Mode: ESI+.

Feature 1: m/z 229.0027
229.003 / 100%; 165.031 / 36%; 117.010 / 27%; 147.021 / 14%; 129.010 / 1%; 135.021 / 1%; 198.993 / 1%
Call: Best ion formula, uncertain: C5H11O6P2+. (p = 0.58). It comes off at 2.4 min.
Chance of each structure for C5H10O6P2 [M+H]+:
- OP1OCC2(CO1)COP(O)OC2, p=0.36
- OP(O)OCC12COP(OC1)OC2, p=0.09
- O=P(O)(O)CC12COP(OC1)OC2, p=0.03
- none of these, p=0.52

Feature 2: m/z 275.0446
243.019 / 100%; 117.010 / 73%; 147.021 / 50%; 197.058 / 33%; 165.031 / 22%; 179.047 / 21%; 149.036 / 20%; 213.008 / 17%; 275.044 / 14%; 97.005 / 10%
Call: Reads as calcium adduct ion (CaC10H14NO4Na+). (p = 0.61). It comes off at 2.4 min.

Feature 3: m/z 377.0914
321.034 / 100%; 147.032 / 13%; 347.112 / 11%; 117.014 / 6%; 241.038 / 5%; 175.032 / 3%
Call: Reads as calcium adduct ion (CaC17H21O7+). This scan alone may not settle the call. (p = 0.77). It comes off at 4.3 min.

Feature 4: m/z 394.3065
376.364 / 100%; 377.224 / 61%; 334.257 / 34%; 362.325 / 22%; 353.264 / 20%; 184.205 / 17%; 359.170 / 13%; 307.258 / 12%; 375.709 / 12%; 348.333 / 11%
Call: Ion formula C22H40N3O3+; adduct and structure open. This scan alone may not settle the call. It comes off at 7.1 min.

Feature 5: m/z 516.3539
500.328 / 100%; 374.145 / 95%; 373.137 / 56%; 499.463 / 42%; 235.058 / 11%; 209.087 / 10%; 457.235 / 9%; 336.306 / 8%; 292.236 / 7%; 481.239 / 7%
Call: Ion formula C27H50NO8+; adduct and structure open. This scan alone may not settle the call. Much of the strong signal is not assigned to this ion. It comes off at 7.2 min.

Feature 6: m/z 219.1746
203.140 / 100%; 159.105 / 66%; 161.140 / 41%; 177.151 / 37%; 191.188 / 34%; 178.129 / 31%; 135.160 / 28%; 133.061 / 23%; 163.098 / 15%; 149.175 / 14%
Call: No confident match or formula. It comes off at 13.6 min.

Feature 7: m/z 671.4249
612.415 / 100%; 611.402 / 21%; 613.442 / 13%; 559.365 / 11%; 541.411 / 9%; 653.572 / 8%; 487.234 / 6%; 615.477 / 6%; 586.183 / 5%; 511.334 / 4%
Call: Best ion formula, uncertain: C36H60N2NaO8+. (p = 0.58). It comes off at 16.3 min.

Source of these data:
Source: Homo sapiens
Instrument: LTQ Velos ETD
Sample: clinical group: reference population (no known metabolic disease); material: cerebrospinal fluid; method: lipidomics LC-MS/MS positive mode
Title: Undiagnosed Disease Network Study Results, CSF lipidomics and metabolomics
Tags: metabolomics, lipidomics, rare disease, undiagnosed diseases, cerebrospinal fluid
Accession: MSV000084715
